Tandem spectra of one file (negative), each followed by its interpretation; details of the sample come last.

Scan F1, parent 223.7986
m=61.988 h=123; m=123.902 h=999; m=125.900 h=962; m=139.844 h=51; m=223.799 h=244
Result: Reads as inorganic or metal-containing ion. Estimated probability 0.80. It comes off at 1179 s. Energy setting: 77.

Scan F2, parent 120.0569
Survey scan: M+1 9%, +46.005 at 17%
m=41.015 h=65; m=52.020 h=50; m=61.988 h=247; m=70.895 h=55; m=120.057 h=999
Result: Ion formula C6H6N3-; adduct and structure open. This scan alone may not settle the call. It comes off at 1178 s. Energy setting: 77.

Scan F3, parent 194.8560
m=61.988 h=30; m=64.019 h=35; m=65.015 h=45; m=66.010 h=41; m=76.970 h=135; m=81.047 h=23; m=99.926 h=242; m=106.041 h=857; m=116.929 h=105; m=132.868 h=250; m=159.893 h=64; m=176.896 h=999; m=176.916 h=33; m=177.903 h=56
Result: Reads as inorganic or metal-containing ion. Estimated probability 0.80. The spectrum may be mixed. It comes off at 1178 s. Energy setting: 77.

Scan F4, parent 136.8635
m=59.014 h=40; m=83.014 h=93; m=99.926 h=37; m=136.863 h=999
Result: Reads as inorganic or metal-containing ion. This scan alone may not settle the call. Estimated probability 0.78. The spectrum may be mixed. It comes off at 1179 s. Energy setting: 77.

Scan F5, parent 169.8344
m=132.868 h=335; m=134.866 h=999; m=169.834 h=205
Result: Reads as inorganic or metal-containing ion. This scan alone may not settle the call. Estimated probability 0.78. It comes off at 1179 s. Energy setting: 77.

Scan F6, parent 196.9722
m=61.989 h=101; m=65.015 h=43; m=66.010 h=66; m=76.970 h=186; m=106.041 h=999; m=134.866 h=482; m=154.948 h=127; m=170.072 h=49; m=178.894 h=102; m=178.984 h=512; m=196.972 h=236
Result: Reads as inorganic or metal-containing ion. Estimated probability 0.80. The spectrum may be mixed. It comes off at 1179 s. Energy setting: 77.

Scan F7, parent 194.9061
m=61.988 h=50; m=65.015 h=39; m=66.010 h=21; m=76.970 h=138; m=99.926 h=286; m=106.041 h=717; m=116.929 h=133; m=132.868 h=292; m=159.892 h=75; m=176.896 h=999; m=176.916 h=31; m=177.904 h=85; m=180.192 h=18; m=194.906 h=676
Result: Reads as inorganic or metal-containing ion. Estimated probability 0.80. It comes off at 1178 s. Energy setting: 77.

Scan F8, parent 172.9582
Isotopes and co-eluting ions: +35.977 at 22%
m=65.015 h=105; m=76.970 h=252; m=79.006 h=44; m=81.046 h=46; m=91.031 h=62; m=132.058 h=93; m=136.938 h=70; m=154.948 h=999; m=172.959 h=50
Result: Reads as inorganic or metal-containing ion. This scan alone may not settle the call. Estimated probability 0.78. It comes off at 1178 s. Energy setting: 77.

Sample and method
MS platform: Thermo Orbitrap Exploris 240
Run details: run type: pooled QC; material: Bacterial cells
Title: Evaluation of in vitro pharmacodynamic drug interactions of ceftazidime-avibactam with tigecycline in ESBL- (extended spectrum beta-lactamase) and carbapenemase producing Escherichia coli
